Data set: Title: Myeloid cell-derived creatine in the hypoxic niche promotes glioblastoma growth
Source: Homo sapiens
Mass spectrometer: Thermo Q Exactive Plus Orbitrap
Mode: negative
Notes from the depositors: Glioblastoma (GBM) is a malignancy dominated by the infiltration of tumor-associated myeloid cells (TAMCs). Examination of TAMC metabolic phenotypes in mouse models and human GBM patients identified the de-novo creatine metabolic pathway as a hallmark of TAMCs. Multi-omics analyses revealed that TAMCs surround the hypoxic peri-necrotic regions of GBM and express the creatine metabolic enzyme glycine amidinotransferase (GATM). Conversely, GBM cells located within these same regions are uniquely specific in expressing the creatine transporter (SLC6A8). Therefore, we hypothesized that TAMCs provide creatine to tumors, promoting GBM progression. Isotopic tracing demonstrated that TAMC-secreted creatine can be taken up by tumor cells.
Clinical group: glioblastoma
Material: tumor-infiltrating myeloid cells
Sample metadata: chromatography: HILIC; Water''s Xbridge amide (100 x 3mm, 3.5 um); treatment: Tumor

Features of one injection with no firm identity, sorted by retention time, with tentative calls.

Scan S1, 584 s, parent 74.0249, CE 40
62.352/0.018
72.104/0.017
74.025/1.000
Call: The ion is C2H4NO2-. Possibly formed in the source.

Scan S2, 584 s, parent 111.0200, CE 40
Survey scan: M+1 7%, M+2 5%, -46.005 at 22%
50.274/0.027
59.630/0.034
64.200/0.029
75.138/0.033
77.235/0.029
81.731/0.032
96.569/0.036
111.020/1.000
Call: Tentative composition C4H3N2O2-. This scan alone may not settle the call.

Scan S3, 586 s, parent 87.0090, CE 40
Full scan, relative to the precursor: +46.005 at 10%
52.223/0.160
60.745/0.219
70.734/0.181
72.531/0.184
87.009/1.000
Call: The ion is C3H3O3-. This scan alone may not settle the call.

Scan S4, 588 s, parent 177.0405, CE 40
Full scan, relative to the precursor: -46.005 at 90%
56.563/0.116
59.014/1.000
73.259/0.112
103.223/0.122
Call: The ion is C6H9O6-. This scan alone may not settle the call.
Peak assignments: 59.014 = C2H3O2-

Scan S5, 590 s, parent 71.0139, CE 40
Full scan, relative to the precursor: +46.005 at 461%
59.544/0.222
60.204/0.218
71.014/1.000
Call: The ion is C3H3O2-. Possibly formed in the source.

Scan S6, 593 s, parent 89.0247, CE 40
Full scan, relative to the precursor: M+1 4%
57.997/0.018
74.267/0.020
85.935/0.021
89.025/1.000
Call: The ion is C3H5O3-. This scan alone may not settle the call.

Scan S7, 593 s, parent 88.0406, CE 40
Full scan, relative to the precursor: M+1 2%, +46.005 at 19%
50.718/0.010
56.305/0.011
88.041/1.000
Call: Tentative composition C3H6NO2-. Possibly formed in the source.

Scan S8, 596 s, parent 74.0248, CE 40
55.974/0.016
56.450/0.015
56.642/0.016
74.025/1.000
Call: The ion is C2H4NO2-. Possibly formed in the source.
